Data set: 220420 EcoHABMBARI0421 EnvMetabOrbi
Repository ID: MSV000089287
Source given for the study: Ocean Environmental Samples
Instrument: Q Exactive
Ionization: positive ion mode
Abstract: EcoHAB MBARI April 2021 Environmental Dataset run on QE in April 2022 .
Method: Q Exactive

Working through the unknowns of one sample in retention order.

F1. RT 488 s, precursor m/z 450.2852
79.0545/63 = C6H7+; 81.0701/83 = C6H9+; 91.0543/63 = C7H7+; 93.0700/100 = C7H9+; 95.0491/63 = C6H7O+; 95.0856/68 = C7H11+; 97.0651/55 = C6H9O+; 99.0439/60 = C5H7O2+; 105.0696/53 = C8H9+; 107.0855/78 = C8H11+; 109.1014/51 = C8H13+; 119.0857/68 = C9H11+; 121.1012/65 = C9H13+; 123.0807/58 = C8H11O+; 133.1012/56 = C10H13+; 135.0806/76 = C9H11O+; 145.1012/71 = C11H13+; 147.1167/50 = C11H15+; 149.0959/61 = C10H13O+; 157.1011/55 = C12H13+; 161.0963/67 = C11H13O+; 179.1071/68 = C11H15O2+; 355.1891/64; 369.2068/62 = C23H29O4+; 387.1783/82; 387.2202/49; 407.0615/68; 415.2134/76
ID: Ion C25H40NO6+, likely [M+NH4]+ of C25H36O6; structure open. Confidence 0.84.

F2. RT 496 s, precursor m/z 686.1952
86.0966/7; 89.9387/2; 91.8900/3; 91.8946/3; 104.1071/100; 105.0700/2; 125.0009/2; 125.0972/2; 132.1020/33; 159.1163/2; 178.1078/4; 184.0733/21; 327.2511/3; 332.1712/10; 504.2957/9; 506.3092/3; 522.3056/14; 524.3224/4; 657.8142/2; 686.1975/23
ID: Small ions: 132.1020 C6H14NO2+, 104.1071 C5H14NO+, 86.0966 C5H12N+. Possible markers: 104.1071 (choline). No confident formula. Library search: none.

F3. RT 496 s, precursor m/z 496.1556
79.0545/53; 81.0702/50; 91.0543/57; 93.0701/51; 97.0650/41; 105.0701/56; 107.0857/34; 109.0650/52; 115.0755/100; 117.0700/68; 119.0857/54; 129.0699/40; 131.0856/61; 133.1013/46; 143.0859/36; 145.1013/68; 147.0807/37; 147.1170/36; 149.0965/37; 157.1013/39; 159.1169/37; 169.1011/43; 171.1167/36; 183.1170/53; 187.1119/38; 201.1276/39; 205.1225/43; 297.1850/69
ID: Small ions: 171.1167 C13H15+, 169.1011 C13H13+, 159.1169 C12H15+, 157.1013 C12H13+, 149.0965 C10H13O+, 147.1170 C11H15+, 145.1013 C11H13+, 143.0859 C11H11+, 133.1013 C10H13+, 131.0856 C10H11+, 129.0699 C10H9+, 119.0857 C9H11+, 117.0700 C9H9+, 115.0755 C6H11O2+, 109.0650 C7H9O+, 107.0857 C8H11+, 105.0701 C8H9+, 97.0650 C6H9O+, 93.0701 C7H9+, 91.0543 C7H7+, 81.0702 C6H9+, 79.0545 C6H7+. Possible markers: 91.0543 (benzyl or tropylium). Candidate ion formulas, none certain: C27H28Cl2N3O2+ 0.09. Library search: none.
